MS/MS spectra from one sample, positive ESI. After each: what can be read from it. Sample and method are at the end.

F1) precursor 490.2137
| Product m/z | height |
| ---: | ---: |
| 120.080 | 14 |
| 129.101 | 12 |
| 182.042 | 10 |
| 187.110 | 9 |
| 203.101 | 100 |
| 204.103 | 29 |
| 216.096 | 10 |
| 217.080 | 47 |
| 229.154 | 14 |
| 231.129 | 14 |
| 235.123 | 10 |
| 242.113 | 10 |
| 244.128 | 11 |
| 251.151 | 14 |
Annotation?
Low-mass fragments fit 120.080 C8H10N+. Formula: undetermined. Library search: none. Elutes at 0.7 min.

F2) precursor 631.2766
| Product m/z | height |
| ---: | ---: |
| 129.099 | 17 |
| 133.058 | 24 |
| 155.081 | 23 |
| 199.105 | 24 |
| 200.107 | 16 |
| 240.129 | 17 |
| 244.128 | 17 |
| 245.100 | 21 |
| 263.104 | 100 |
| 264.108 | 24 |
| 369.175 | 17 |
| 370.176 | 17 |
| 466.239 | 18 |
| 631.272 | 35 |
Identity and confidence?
Formula: undetermined. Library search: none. Elutes at 1.7 min.

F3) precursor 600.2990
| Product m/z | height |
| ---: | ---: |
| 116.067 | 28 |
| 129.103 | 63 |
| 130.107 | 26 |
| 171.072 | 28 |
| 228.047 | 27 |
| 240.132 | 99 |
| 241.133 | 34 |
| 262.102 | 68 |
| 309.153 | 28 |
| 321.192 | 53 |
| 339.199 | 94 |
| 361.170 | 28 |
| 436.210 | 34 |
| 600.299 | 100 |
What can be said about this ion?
Low-mass fragments fit 129.103 C6H13N2O+. Formula: undetermined. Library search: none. Elutes at 2.5 min.

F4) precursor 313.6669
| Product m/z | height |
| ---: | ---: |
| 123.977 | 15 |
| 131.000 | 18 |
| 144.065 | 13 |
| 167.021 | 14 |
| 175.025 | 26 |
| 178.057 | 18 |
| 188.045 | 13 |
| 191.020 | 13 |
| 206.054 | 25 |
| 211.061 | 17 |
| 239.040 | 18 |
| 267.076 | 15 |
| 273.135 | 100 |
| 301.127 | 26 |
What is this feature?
Formula: undetermined. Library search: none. Elutes at 4.9 min.

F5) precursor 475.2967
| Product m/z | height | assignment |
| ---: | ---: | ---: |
| 121.106 | 13 |  |
| 135.005 | 12 |  |
| 176.069 | 14 |  |
| 251.046 | 83 | C12H12O4P+ |
| 252.049 | 42 |  |
| 254.052 | 11 |  |
| 307.108 | 100 | C16H20O4P+ (loss of C12H24) |
| 307.150 | 16 |  |
| 308.148 | 13 |  |
| 310.098 | 13 |  |
| 314.154 | 12 |  |
| 363.173 | 48 | C20H28O4P+ (loss of C8H16) |
| 364.171 | 15 |  |
| 365.177 | 13 |  |
Annotation?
Tentative composition C28H44O4P+. This scan alone may not settle the call. Elutes at 8.2 min.
Possible structures for C28H43O4P [M+H]+ (probability): CC(C)(C)CC(C)(C)c1ccc(OP(=O)(O)Oc2ccc(C(C)(C)CC(C)(C)C)cc2)cc1 0.21; bis(4-tert-butylphenyl) 2-ethylhexyl phosphate, CCCCC(CC)COP(=O)(Oc1ccc(C(C)(C)C)cc1)Oc1ccc(C(C)(C)C)cc1 0.13; bis(2,4-ditert-butylphenyl) hydrogen phosphate, CC(C)(C)c1ccc(OP(=O)(O)Oc2ccc(C(C)(C)C)cc2C(C)(C)C)c(C(C)(C)C)c1 0.06; bis(4-octylphenyl) hydrogen phosphate, CCCCCCCCc1ccc(OP(=O)(O)Oc2ccc(CCCCCCCC)cc2)cc1 0.03; other 0.57

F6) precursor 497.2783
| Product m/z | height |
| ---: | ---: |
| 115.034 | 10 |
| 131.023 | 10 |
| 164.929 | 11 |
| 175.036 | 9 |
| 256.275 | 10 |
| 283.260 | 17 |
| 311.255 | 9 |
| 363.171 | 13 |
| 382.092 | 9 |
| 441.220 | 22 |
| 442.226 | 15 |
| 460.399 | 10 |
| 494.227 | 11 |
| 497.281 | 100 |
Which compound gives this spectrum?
Tentative composition C28H43NaO4P+. Another ion of the same compound would help confirm this. Elutes at 8.4 min.

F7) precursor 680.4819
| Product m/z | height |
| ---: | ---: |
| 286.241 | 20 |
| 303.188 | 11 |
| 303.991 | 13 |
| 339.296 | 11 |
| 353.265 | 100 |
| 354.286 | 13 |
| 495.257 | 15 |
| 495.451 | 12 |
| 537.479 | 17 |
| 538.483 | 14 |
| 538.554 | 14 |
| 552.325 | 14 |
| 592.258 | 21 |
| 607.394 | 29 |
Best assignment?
Tentative composition C42H67NO4P+. This scan alone may not settle the call. Elutes at 8.5 min.

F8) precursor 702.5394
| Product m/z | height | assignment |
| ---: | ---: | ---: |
| 137.139 | 11 |  |
| 151.147 | 11 | C11H19+ |
| 163.081 | 11 |  |
| 225.216 | 18 |  |
| 268.270 | 11 |  |
| 291.269 | 12 | C20H35O+ |
| 293.308 | 13 |  |
| 325.270 | 100 | C20H37O3+ |
| 339.288 | 28 | C21H39O3+ |
| 560.516 | 12 | C33H71NO3P+ (loss of C6H6O4) |
| 561.522 | 13 | C37H69O3+ (loss of C2H8NO4P) |
| 563.504 | 23 | C36H67O4+ (loss of C3H10NO3P) |
| 564.511 | 16 | C32H71NO4P+ (loss of C7H6O3) |
| 577.515 | 20 | C37H69O4+ (loss of C2H8NO3P) |
What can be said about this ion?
Tentative composition C39H77NO7P+. This scan alone may not settle the call. Elutes at 8.7 min.

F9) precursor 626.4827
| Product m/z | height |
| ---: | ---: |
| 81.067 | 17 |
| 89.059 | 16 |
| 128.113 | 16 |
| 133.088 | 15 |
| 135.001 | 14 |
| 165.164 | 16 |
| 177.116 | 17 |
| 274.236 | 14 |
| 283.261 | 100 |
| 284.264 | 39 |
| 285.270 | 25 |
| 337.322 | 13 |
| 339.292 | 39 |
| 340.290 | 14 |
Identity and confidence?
Low-mass fragments fit 165.164 C12H21+, 89.059 C4H9O2+. Commonly read as 89.059 (polyethylene glycol unit), though other structures fit. Formula: undetermined. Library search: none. Elutes at 8.8 min.

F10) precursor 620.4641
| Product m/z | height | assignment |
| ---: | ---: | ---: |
| 184.072 | 100 | C5H15NO4P+ |
| 184.112 | 19 | C13H14N+ |
| 185.071 | 17 |  |
| 195.098 | 16 |  |
| 198.193 | 20 |  |
| 213.016 | 16 |  |
| 252.270 | 14 | C17H34N+ |
| 257.215 | 15 |  |
| 271.225 | 53 | C16H31O3+ |
| 272.232 | 18 |  |
| 313.274 | 23 | C19H37O3+ |
| 339.289 | 27 | C21H39O3+ |
| 350.239 | 18 |  |
| 529.186 | 14 |  |
Which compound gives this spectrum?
Tentatively the lipid PC O-25:1 (C33H66NO7P, [M+H]+). Elutes at 8.8 min.

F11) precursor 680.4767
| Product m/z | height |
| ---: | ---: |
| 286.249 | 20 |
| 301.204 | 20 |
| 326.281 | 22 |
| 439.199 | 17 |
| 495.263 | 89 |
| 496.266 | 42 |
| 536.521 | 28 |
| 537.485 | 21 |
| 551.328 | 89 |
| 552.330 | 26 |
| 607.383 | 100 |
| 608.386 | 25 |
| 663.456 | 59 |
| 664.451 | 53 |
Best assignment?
Tentative composition C42H67NO4P+. Elutes at 8.9 min.

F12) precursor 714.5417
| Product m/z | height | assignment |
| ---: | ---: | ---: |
| 85.049 | 22 |  |
| 184.071 | 27 |  |
| 285.242 | 22 | C17H33O3+ |
| 292.277 | 19 |  |
| 325.273 | 46 | C20H37O3+ |
| 326.275 | 26 |  |
| 339.288 | 100 | C21H39O3+ |
| 340.295 | 41 |  |
| 390.276 | 22 |  |
| 450.310 | 21 |  |
| 523.462 | 23 |  |
| 551.503 | 22 | C35H67O4+ (loss of C5H10NO3P) |
| 577.524 | 43 |  |
| 668.479 | 26 |  |
What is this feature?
Tentative composition C40H77NO7P+. Class: Glycerophospholipids. Elutes at 9.0 min.

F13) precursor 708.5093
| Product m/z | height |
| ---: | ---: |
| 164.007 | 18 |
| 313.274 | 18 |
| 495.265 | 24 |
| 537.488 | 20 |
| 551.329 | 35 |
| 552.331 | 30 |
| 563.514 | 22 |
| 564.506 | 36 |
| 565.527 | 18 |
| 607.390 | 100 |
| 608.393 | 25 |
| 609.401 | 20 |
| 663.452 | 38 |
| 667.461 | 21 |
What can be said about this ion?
Neutral losses: C2H7N to 663.452. Formula: undetermined. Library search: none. Elutes at 9.5 min.

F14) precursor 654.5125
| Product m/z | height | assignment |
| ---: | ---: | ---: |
| 86.112 | 7 |  |
| 105.080 | 9 |  |
| 135.100 | 7 | C6H15O3+ |
| 185.162 | 7 |  |
| 210.017 | 8 |  |
| 228.830 | 6 |  |
| 253.115 | 8 |  |
| 311.293 | 100 | C20H39O2+ |
| 312.290 | 17 | C19H38NO2+ |
| 339.314 | 7 |  |
| 436.310 | 9 |  |
| 510.459 | 9 |  |
| 604.428 | 7 |  |
| 638.486 | 7 | C33H68NO10+ (loss of CH4) |
Annotation?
C34H72NO10+; most likely C34H68O10 as [M+NH4]+. No structure assigned. Elutes at 9.5 min.
Possible structures for C34H68O10 [M+NH4]+ (probability): CCCCCCCCCCCCCCCCCC(=O)OCCOCCOCCOCCOCCOCCOCCOCCO 0.44; other 0.56

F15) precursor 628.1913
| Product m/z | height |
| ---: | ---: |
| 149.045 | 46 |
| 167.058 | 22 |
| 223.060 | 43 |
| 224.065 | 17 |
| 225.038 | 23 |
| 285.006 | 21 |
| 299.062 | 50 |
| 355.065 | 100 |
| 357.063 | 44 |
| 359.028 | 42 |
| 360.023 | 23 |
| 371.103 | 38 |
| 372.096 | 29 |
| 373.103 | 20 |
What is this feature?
Formula: undetermined. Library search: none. Elutes at 9.5 min.

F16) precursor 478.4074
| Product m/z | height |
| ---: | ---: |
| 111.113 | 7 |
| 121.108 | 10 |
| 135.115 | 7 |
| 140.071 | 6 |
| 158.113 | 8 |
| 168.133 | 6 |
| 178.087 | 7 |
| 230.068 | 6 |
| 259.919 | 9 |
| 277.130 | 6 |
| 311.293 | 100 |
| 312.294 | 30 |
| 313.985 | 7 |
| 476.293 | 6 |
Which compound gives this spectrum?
Tentative composition C26H56NO6+. Some main peaks are unassigned, so the spectrum may be mixed. Elutes at 9.7 min.

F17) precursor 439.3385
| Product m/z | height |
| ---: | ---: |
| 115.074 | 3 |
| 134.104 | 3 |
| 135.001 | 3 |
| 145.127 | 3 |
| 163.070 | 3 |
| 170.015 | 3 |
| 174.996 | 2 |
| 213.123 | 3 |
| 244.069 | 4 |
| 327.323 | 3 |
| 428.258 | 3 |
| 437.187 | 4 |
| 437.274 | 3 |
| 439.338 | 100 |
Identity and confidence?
Tentative composition C24H48NaO5+. Another ion of the same compound would help confirm this. Elutes at 9.7 min.

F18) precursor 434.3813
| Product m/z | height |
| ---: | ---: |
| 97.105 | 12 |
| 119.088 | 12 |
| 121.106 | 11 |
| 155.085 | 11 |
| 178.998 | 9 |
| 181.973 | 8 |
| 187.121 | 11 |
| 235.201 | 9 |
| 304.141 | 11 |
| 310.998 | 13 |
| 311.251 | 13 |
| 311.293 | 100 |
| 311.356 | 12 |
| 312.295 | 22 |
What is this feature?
Tentative composition C24H52NO5+. This scan alone may not settle the call. Some main peaks are unassigned, so the spectrum may be mixed. Elutes at 9.7 min.

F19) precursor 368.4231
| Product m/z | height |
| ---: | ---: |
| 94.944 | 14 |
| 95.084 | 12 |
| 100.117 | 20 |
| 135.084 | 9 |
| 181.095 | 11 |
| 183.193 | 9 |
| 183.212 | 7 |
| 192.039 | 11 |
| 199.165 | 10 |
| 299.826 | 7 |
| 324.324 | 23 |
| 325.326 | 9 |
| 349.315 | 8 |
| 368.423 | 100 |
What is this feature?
Tentative composition C25H54N+. This scan alone may not settle the call. Elutes at 10.0 min.

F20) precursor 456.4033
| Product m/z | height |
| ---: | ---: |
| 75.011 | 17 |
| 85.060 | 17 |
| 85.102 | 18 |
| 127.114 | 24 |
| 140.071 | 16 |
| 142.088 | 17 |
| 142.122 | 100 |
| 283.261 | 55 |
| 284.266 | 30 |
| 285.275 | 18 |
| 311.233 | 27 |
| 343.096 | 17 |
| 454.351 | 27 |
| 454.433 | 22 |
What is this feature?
Tentative composition C27H54NO4+. Some main peaks are unassigned, so the spectrum may be mixed. Elutes at 10.3 min.

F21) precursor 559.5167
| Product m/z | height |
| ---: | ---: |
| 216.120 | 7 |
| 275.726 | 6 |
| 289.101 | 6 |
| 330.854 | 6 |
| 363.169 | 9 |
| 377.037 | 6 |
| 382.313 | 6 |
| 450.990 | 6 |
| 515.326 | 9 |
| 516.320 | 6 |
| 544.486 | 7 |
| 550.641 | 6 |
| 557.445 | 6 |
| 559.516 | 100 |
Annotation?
Tentative composition C34H68N2NaO2+. Another ion of the same compound would help confirm this. Elutes at 10.4 min.

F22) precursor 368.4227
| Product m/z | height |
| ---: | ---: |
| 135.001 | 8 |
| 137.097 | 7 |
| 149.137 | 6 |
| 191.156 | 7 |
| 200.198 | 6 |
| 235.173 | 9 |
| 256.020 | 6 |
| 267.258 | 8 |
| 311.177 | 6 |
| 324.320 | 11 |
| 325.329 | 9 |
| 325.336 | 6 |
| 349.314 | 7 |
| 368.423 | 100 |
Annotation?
Tentative composition C25H54N+. This scan alone may not settle the call. Elutes at 10.5 min.

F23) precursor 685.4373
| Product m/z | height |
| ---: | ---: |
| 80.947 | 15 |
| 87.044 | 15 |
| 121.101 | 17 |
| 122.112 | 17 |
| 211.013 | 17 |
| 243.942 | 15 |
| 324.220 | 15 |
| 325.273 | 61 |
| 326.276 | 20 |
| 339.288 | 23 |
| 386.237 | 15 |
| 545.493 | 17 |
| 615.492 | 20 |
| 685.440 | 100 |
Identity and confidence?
Low-mass fragments fit 121.101 C9H13+, 87.044 C4H7O2+. Formula: undetermined. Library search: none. Elutes at 10.6 min.

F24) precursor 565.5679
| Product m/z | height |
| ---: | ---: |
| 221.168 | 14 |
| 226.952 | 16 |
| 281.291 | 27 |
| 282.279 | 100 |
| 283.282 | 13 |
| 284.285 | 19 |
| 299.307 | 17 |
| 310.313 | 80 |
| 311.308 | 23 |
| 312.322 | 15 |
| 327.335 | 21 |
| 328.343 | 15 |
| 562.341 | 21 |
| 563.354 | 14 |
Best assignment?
Tentative composition C36H73N2O2+. Elutes at 10.7 min.

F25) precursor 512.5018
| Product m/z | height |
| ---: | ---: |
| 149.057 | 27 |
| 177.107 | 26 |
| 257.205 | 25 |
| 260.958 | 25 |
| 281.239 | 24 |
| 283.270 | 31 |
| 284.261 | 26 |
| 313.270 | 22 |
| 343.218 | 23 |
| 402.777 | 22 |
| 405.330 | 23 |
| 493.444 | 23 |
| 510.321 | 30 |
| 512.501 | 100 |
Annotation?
Tentative composition C32H66NO3+. This scan alone may not settle the call. Some main peaks are unassigned, so the spectrum may be mixed. Elutes at 11.0 min.

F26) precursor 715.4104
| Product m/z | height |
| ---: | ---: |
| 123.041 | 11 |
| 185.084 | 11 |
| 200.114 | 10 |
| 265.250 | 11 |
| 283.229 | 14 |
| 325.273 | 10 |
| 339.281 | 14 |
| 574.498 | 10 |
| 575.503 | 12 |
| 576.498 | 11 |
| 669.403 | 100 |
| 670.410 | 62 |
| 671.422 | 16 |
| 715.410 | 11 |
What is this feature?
Neutral losses: CO2 to 671.422, CH2O2 to 669.403. Formula: undetermined. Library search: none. Elutes at 11.0 min.

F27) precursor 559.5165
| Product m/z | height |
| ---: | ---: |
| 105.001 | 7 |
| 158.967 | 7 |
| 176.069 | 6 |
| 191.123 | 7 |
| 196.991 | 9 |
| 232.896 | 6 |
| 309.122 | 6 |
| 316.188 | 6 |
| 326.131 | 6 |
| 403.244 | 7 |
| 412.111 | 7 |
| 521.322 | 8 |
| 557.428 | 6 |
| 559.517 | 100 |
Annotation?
Tentative composition C34H68N2NaO2+. Another ion of the same compound would help confirm this. Elutes at 11.1 min.

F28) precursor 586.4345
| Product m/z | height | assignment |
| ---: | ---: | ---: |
| 176.067 | 11 |  |
| 307.126 | 6 |  |
| 362.185 | 10 | C22H24N3O2+ |
| 363.186 | 8 |  |
| 418.247 | 31 | C26H32N3O2+ (loss of C12H24) |
| 419.250 | 9 |  |
| 419.306 | 5 | C28H39N2O+ (loss of C10H17NO) |
| 420.254 | 9 |  |
| 474.310 | 100 | C30H40N3O2+ (loss of C8H16) |
| 475.313 | 33 |  |
| 476.315 | 11 |  |
| 530.372 | 28 | C34H48N3O2+ (loss of C4H8) |
| 531.380 | 19 |  |
| 586.434 | 24 | C38H56N3O2+ precursor |
Which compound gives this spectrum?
Tentative composition C38H56N3O2+. This scan alone may not settle the call. Elutes at 11.8 min.

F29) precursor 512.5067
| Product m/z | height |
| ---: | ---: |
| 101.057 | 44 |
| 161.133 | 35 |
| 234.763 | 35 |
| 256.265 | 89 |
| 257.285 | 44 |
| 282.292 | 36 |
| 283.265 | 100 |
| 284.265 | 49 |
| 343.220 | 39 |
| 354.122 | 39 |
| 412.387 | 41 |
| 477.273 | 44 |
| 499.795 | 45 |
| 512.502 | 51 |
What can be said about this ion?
Tentative composition C32H66NO3+. This scan alone may not settle the call. Some main peaks are unassigned, so the spectrum may be mixed. Elutes at 12.1 min.

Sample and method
Organism listed for the study: Homo sapiens
Instrument: maXis
Study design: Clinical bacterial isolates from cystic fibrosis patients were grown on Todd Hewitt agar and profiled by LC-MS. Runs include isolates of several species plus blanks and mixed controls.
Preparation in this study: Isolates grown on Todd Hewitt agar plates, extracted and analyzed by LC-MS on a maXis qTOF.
Sample metadata: medium: Todd Hewitt agar; material: clinical isolate from cystic fibrosis patient
Data set: CF Strains Todd Hewitt Agar
Tags: Cystic fibrosis, bacterial isolates
Repository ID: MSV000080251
